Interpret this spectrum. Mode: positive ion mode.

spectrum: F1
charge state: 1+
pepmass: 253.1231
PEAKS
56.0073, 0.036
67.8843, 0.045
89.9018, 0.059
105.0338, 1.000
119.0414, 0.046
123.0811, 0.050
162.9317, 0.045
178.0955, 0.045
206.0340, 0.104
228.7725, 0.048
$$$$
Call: Ion formula probably C17H17O2+. It comes off at 1194 s.
Peak formulas, by exact mass: m/z 105.0338 C7H5O+ | m/z 123.0811 C8H11O+
Chance of each structure for C17H16O2 [M+H]+: 2,2-dimethyl-1,3-diphenylpropane-1,3-dione, CC(C)(C(=O)c1ccccc1)C(=O)c1ccccc1, p=0.12 | something else, p=0.88

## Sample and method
Source: Pseudonocardia
This injection: strain: KRD179
Data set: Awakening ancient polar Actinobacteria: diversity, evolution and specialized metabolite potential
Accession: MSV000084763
